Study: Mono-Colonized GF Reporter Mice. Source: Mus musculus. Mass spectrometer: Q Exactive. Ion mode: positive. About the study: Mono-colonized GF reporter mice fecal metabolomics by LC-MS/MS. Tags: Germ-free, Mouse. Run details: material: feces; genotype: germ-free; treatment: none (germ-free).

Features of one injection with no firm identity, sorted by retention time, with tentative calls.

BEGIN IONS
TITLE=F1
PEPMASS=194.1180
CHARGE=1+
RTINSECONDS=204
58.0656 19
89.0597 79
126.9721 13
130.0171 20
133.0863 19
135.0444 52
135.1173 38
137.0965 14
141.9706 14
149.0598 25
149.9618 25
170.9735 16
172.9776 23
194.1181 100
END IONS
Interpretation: Best ion formula, uncertain: C11H16NO2+. This scan alone may not settle the call. Estimated probability 0.78.
Structure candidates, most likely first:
(3-carboxyphenyl)methyl-trimethylazanium, C[N+](C)(C)Cc1cccc(C(=O)O)c1 as [M]+ 0.24
(4-carboxyphenyl)methyl-trimethylazanium, C[N+](C)(C)Cc1ccc(C(=O)O)cc1 as [M]+ 0.13
1,3-Benzodioxolylbutanamine, CCC(N)Cc1ccc2c(c1)OCO2 as [M+H]+ 0.05
none of these 0.58
Fragment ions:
58.0656: C3H8N+
135.0444: C8H7O2+
135.1173: C10H15+
137.0965: C9H13O+
149.0598: C9H9O2+
194.1181: precursor

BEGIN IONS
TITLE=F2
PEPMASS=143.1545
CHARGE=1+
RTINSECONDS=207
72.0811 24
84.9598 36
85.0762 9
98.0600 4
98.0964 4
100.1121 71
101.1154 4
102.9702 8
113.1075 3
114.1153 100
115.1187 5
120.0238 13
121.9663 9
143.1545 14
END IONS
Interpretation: Ion C8H19N2+, likely [M+H]+ of C8H18N2; structure open. Estimated probability 0.74.
Fragment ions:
72.0811: C4H10N+
85.0762: C4H9N2+
100.1121: C6H14N+
143.1545: precursor

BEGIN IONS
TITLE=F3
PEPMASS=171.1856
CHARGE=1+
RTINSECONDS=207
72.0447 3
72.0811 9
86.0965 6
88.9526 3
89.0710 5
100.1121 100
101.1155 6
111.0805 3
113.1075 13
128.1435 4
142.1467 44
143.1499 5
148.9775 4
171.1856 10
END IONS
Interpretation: Ion C10H23N2+, likely [M+H]+ of C10H22N2; structure open. Estimated probability 0.89.
Structure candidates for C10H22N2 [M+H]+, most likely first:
N,N,N',N'-tetraethylethene-1,2-diamine, CCN(C=CN(CC)CC)CC 0.17
none of these 0.83
Fragment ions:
72.0811: C4H10N+
86.0965: C5H12N+
100.1121: C6H14N+
113.1075: C6H13N2+
128.1435: C8H18N+
171.1856: precursor

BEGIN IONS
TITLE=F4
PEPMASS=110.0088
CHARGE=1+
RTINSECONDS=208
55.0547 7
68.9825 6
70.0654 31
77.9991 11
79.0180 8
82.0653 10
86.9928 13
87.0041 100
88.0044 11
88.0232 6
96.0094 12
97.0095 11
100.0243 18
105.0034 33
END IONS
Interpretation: Likely magnesium adduct ion: MgC3H4NO2+. Estimated probability 0.94.

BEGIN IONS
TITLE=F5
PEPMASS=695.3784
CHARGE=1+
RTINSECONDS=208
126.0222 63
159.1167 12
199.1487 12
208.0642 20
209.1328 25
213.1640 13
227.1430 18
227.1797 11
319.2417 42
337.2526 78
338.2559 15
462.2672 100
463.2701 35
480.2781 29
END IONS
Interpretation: Ion formula C32H59N2O12S+; adduct and structure open. Estimated probability 0.93.
Fragment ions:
126.0222: C2H8NO3S+
159.1167: C12H15+
199.1487: C15H19+
208.0642: C7H14NO4S+
213.1640: C16H21+
227.1430: C16H19O+
227.1797: C17H23+

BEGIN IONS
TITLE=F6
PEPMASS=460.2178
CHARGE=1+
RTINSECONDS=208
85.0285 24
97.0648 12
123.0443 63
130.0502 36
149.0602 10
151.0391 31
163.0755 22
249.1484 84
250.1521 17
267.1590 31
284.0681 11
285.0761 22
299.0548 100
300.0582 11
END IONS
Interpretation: Ion formula C21H34NO10+; adduct and structure open. Estimated probability 0.98.
Fragment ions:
85.0285: C4H5O2+
97.0648: C6H9O+
123.0443: C7H7O2+
149.0602: C9H9O2+
151.0391: C8H7O3+
163.0755: C10H11O2+
249.1484: C15H21O3+
267.1590: C15H23O4+

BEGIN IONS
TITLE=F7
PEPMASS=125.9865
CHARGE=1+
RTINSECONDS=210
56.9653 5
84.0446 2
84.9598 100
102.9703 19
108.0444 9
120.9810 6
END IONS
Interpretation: Likely calcium adduct ion: CaC3H4NO2+. Estimated probability 0.65.

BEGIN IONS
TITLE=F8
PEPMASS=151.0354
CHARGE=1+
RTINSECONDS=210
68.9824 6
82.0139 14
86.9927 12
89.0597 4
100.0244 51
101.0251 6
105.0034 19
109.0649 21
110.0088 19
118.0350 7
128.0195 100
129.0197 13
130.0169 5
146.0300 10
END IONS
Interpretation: Likely magnesium adduct ion: MgC5H7N2O2+. Estimated probability 0.79.

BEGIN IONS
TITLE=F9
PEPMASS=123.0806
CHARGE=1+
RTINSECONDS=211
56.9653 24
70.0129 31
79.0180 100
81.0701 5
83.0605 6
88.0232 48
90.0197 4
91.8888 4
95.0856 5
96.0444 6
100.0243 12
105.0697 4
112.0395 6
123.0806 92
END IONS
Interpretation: Ion C8H11O+, likely [M+H]+ of C8H10O; structure open.

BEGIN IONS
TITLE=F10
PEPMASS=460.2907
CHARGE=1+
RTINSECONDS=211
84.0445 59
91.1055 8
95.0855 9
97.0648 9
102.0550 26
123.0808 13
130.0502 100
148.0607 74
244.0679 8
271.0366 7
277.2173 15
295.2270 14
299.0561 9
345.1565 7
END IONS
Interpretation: Ion C23H42NO8+, likely [M+H]+ of C23H41NO8; structure open. Class: Carboxylic acids and derivatives. Estimated probability 0.86.
Structure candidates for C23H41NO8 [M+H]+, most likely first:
O=C(O)CCCCCCCC(O)CCCCCCCCC(=O)NC(CCC(=O)O)C(=O)O (in silico) 0.13
CCCCCCCCC1OOC(CCCCCCCC(=O)NC(CCC(=O)O)C(=O)O)O1 (in silico) 0.03
none of these 0.84
Fragment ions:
84.0445: C4H6NO+
95.0855: C7H11+
97.0648: C6H9O+
102.0550: C4H8NO2+
123.0808: C8H11O+
130.0502: C5H8NO3+
148.0607: C5H10NO4+
277.2173: C18H29O2+
295.2270: C18H31O3+

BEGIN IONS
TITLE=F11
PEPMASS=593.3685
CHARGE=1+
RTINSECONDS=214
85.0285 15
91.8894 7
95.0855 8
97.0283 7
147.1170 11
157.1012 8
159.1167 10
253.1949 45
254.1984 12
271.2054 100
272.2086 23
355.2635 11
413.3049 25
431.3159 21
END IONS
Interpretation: Ion formula C33H53O9+; adduct and structure open. This scan alone may not settle the call. Estimated probability 0.91.
Fragment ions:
85.0285: C4H5O2+
95.0855: C7H11+
97.0283: C5H5O2+
147.1170: C11H15+
157.1012: C12H13+
159.1167: C12H15+
253.1949: C19H25+
271.2054: C19H27O+
355.2635: C24H35O2+
413.3049: C27H41O3+
431.3159: C27H43O4+

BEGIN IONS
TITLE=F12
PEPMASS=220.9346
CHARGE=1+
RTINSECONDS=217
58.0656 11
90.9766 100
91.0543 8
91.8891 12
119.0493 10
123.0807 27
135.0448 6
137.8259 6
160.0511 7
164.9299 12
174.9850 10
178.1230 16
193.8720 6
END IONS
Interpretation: Reads as inorganic or metal-containing ion. This scan alone may not settle the call. Estimated probability 0.78.

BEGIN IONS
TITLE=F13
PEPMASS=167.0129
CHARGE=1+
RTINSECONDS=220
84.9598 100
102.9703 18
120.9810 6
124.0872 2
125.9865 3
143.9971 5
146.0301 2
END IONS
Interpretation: Reads as inorganic or metal-containing ion. Estimated probability 0.80.

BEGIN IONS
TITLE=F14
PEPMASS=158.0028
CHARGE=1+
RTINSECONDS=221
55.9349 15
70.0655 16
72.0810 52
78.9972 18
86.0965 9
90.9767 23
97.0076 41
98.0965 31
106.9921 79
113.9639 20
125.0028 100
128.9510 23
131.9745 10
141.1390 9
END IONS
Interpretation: No annotation.

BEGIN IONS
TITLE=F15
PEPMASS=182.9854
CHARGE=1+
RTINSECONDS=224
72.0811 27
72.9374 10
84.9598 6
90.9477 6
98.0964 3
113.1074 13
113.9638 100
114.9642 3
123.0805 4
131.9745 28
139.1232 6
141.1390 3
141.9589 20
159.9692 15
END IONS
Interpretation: Likely iron adduct ion: FeC5H7N2O2+. Estimated probability 0.82.

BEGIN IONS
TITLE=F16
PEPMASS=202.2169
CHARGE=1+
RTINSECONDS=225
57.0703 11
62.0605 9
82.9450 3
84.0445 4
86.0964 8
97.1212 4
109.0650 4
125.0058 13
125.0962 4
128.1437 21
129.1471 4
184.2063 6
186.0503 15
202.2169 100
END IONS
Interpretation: Ion C12H28NO+, likely [M+H]+ of C12H27NO; structure open.

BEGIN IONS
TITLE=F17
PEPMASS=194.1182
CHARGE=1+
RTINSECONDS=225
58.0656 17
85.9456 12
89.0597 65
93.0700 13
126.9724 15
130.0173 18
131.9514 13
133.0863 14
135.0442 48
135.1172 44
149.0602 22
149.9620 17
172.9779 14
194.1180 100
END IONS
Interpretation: Best ion formula, uncertain: C11H16NO2+. This scan alone may not settle the call. Estimated probability 0.72.
Structure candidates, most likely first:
(3-carboxyphenyl)methyl-trimethylazanium, C[N+](C)(C)Cc1cccc(C(=O)O)c1 as [M]+ 0.21
(4-carboxyphenyl)methyl-trimethylazanium, C[N+](C)(C)Cc1ccc(C(=O)O)cc1 as [M]+ 0.11
1,3-Benzodioxolylbutanamine, CCC(N)Cc1ccc2c(c1)OCO2 as [M+H]+ 0.05
none of these 0.63
Fragment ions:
58.0656: C3H8N+
93.0700: C7H9+
135.0442: C8H7O2+
135.1172: C10H15+
149.0602: C9H9O2+
194.1180: precursor

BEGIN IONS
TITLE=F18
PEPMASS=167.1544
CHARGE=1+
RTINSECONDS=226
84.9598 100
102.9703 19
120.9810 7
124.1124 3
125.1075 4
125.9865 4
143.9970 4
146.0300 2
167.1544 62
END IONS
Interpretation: Best ion formula, uncertain: C10H19N2+. The call may need more than this one scan. Much of the strong signal is not assigned to this ion.

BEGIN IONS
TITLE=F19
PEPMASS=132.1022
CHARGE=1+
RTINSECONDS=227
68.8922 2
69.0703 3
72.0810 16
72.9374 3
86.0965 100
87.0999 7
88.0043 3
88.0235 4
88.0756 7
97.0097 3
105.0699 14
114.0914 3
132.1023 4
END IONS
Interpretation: [M+H]+ of C6H13NO2; a weak lead is Leucine, CC(C)CC(N)C(=O)O or something close to it. Class: Carboxylic acids and derivatives. Estimated probability 0.70.
Structure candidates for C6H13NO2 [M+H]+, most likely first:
Leucine, CC(C)CC(N)C(=O)O 0.70
Isoleucine, CCC(C)C(N)C(=O)O 0.05
none of these 0.25
Fragment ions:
72.0810: C4H10N+
86.0965: C5H12N+
88.0756: C4H10NO+
132.1023: precursor

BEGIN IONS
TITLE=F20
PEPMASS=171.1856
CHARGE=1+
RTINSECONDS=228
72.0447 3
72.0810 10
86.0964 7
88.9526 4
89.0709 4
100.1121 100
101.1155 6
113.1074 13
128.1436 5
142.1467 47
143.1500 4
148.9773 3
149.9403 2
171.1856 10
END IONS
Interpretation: Ion C10H23N2+, likely [M+H]+ of C10H22N2; structure open. Estimated probability 0.89.
Structure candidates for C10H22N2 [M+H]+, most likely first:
N,N,N',N'-tetraethylethene-1,2-diamine, CCN(C=CN(CC)CC)CC 0.17
none of these 0.83
Fragment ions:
72.0810: C4H10N+
86.0964: C5H12N+
100.1121: C6H14N+
113.1074: C6H13N2+
128.1436: C8H18N+
171.1856: precursor

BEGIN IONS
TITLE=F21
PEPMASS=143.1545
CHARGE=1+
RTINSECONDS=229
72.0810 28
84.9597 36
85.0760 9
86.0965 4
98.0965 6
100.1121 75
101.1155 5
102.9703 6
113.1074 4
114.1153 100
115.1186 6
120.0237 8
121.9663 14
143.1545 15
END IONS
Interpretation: Ion C8H19N2+, likely [M+H]+ of C8H18N2; structure open. Estimated probability 0.74.
Fragment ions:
72.0810: C4H10N+
85.0760: C4H9N2+
98.0965: C6H12N+
100.1121: C6H14N+
113.1074: C6H13N2+
143.1545: precursor

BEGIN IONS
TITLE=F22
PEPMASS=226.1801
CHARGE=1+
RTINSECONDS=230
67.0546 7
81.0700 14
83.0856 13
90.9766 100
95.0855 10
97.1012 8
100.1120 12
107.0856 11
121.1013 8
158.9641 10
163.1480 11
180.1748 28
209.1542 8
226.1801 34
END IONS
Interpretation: Best ion formula, uncertain: C13H24NO2+.

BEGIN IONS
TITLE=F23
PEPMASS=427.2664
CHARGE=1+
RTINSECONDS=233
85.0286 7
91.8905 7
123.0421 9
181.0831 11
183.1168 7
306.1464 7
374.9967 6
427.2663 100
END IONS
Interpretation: Ion C21H40NaO7+, likely [M+Na]+ of C21H40O7; structure open. Another ion of the same compound would help confirm this. Estimated probability 0.83.
Fragment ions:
85.0286: C4H5O2+
123.0421: C5H8NaO2+
181.0831: C8H14NaO3+
183.1168: C14H15+
427.2663: precursor

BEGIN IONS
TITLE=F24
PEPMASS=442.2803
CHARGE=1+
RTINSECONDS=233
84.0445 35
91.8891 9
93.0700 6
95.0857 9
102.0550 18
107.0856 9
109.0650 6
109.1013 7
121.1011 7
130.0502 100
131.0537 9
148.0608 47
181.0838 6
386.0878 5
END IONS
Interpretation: Ion C23H40NO7+, likely [M+H]+ of C23H39NO7; structure open. Class: Carboxylic acids and derivatives. Estimated probability 0.72.
Fragment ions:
84.0445: C4H6NO+
93.0700: C7H9+
95.0857: C7H11+
102.0550: C4H8NO2+
107.0856: C8H11+
109.0650: C7H9O+
109.1013: C8H13+
121.1011: C9H13+
130.0502: C5H8NO3+
148.0608: C5H10NO4+

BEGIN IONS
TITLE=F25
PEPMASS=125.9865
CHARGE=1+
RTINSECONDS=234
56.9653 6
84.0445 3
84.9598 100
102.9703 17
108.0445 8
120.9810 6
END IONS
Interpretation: Likely calcium adduct ion: CaC3H4NO2+. Estimated probability 0.65.

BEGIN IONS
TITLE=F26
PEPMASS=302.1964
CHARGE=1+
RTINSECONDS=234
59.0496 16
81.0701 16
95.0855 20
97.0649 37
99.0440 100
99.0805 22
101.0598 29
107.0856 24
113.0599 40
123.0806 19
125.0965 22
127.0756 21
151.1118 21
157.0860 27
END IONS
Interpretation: Ion C15H28NO5+, likely [M+NH4]+ of C15H24O5; structure open. Estimated probability 0.89.
Fragment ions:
59.0496: C3H7O+
81.0701: C6H9+
95.0855: C7H11+
97.0649: C6H9O+
99.0440: C5H7O2+
99.0805: C6H11O+
101.0598: C5H9O2+
107.0856: C8H11+
113.0599: C6H9O2+
123.0806: C8H11O+
125.0965: C8H13O+
127.0756: C7H11O2+
151.1118: C10H15O+
157.0860: C8H13O3+

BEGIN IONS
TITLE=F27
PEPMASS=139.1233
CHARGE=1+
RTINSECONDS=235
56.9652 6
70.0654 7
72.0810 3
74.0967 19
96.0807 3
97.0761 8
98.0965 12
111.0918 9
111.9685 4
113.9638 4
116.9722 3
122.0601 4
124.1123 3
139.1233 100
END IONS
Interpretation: Best ion formula, uncertain: C8H15N2+. This scan alone may not settle the call. Estimated probability 0.86.
Fragment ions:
70.0654: C4H8N+
72.0810: C4H10N+
74.0967: C4H12N+
96.0807: C6H10N+
97.0761: C5H9N2+
98.0965: C6H12N+
111.0918: C6H11N2+
139.1233: precursor

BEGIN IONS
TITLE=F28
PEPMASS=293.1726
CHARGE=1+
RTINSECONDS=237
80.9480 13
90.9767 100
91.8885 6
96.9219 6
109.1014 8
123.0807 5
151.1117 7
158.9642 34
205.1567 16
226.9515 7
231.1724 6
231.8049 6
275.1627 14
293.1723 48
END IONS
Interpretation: Best ion formula, uncertain: C15H26NaO4+. Much of the strong signal is not assigned to this ion.

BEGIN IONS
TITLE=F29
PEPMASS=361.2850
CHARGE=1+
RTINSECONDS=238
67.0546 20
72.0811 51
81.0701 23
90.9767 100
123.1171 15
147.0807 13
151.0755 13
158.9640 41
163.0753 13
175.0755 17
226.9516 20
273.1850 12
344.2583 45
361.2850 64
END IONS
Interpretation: Ion C22H37N2O2+, likely [M+H]+ of C22H36N2O2; structure open. Estimated probability 0.72.
Fragment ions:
67.0546: C5H7+
72.0811: C4H10N+
81.0701: C6H9+
123.1171: C9H15+
147.0807: C10H11O+
151.0755: C9H11O2+
163.0753: C10H11O2+
175.0755: C11H11O2+
273.1850: C18H25O2+
344.2583: C22H34NO2+
361.2850: precursor
